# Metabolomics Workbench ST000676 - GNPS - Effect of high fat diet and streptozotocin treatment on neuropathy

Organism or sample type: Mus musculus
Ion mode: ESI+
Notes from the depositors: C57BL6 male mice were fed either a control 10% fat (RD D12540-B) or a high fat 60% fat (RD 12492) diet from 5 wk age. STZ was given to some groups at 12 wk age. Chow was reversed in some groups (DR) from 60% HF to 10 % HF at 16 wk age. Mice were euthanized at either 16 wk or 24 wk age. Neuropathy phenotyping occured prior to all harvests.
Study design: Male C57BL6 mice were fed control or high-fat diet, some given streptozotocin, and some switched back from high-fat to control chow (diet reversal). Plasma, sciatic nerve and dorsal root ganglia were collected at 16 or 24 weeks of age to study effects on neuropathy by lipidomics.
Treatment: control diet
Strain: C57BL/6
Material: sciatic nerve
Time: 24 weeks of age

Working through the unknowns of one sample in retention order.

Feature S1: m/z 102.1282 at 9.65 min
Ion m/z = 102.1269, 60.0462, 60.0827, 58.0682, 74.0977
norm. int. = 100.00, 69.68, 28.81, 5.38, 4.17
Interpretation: Ion formula probably C6H16N+.

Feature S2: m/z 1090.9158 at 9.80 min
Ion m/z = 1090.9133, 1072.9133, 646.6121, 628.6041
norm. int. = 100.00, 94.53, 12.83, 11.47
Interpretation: Tentatively CCCCCCC=CCCCCCCCCCC(=O)OC1C(OCC(NC(=O)C(O)CCCCCCCCCCCCCCC=CCCCCCCCC)C(O)C=CCCCCCCCCCCC)OC(CO)C(O)C1O or a related isomer (C66H123NO10, [M+H]+). Class: Sphingolipids. Estimated probability 0.53.
Chance of each structure for C66H123NO10 [M+H]+: CCCCCCC=CCCCCCCCCCC(=O)OC1C(OCC(NC(=O)C(O)CCCCCCCCCCCCC=CCCCCCCCC)C(O)C=CCCCCCCCCCCCCC)OC(CO)C(O)C1O, p=30% | CCCCCCC=CCCCCCCCCCC(=O)OC1C(OCC(NC(=O)C(O)CCCCCCCCCCCCCCC=CCCCCCCCC)C(O)C=CCCCCCCCCCCC)OC(CO)C(O)C1O, p=5% | other, p=65%
Assigned peaks: m/z 1090.9133 C66H124NO10+ precursor | m/z 1072.9133 C66H122NO9+ (loss of H2O) | m/z 646.6121 C42H80NO3+ | m/z 628.6041 C42H78NO2+

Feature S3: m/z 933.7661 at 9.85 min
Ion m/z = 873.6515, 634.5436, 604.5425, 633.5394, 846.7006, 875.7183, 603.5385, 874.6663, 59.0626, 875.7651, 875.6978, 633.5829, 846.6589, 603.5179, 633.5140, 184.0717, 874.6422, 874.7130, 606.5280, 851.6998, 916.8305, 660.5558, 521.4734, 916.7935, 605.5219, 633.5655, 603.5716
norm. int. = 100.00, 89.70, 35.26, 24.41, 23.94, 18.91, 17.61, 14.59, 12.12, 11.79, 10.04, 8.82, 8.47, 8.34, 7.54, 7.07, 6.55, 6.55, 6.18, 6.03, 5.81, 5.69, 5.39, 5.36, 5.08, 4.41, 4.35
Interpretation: Ion formula probably C59H101N2O6+. This ion alone may not settle the call. Estimated probability 0.76.
Assigned peaks: m/z 875.7651 C58H101NO4+• | m/z 875.7183 C56H95N2O5+ (loss of C3H6O) | m/z 875.6978 C56H93NO6+• | m/z 851.6998 C57H91N2O3+ (loss of C2H10O3) | m/z 846.6589 C54H88NO6+ (loss of C5H13N) | m/z 660.5558 C41H74NO5+ | m/z 634.5436 C42H70N2O2+• | m/z 633.5394 C40H73O5+ | m/z 633.5140 C38H69N2O5+ | m/z 605.5219 C37H69N2O4+ | m/z 604.5425 C42H70NO+ | m/z 521.4734 C37H61O+

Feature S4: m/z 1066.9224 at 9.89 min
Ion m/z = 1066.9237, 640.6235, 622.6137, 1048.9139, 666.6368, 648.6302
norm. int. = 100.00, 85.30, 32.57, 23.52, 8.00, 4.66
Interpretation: Tentatively CCCCCCCCCCCC=CC(O)C(COC1OC(CO)C(O)C(O)C1OC(=O)CCCCCCCCCCCCCCC)NC(=O)C(O)CCCCCCCCCCCCCCCCCCCCCCCC or a related isomer (C64H123NO10, [M+H]+). Class: Sphingolipids. Estimated probability 0.52.
Assigned peaks: m/z 1066.9237 C64H124NO10+ precursor | m/z 1048.9139 C64H122NO9+ (loss of H2O) | m/z 666.6368 C42H84NO4+ | m/z 648.6302 C42H82NO3+ | m/z 640.6235 C40H82NO4+ | m/z 622.6137 C40H80NO3+

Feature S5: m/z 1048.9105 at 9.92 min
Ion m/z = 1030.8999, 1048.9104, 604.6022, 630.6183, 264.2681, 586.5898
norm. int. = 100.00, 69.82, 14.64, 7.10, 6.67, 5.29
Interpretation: Ion formula probably C64H122NO9+. Class: Sphingolipids. Estimated probability 0.89.
Assigned peaks: m/z 1048.9104 C64H122NO9+ precursor | m/z 1030.8999 C64H120NO8+ (loss of H2O) | m/z 630.6183 C42H80NO2+ | m/z 604.6022 C40H78NO2+ | m/z 586.5898 C40H76NO+ | m/z 264.2681 C18H34N+

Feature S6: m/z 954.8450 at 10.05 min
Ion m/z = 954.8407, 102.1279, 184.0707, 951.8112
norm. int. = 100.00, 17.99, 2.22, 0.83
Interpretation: Ion formula probably C61H112NO6+. A better scan would help confirm this. Estimated probability 0.89.

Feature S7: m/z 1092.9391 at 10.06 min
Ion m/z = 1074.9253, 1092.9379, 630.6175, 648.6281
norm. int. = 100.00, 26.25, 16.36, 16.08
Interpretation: C66H126NO10+; most likely C66H125NO10 as [M+H]+. No structure assigned. Class: Sphingolipids. Estimated probability 0.99.
Chance of each structure for C66H125NO10 [M+H]+: CCCCCCC=CCCCCCCCCCC(=O)OC1C(OCC(NC(=O)C(O)CCCCCCCCCCCCCCCCCCCCCC)C(O)C=CCCCCCCCCCCCCC)OC(CO)C(O)C1O, p=15% | other, p=85%
Assigned peaks: m/z 1092.9379 C66H126NO10+ precursor | m/z 1074.9253 C66H124NO9+ (loss of H2O) | m/z 648.6281 C42H82NO3+ | m/z 630.6175 C42H80NO2+

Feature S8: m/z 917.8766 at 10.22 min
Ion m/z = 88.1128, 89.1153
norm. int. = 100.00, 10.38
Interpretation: Ion formula probably C59H114NO5+. The selected precursor is its M+1 isotope peak. Estimated probability 0.65.
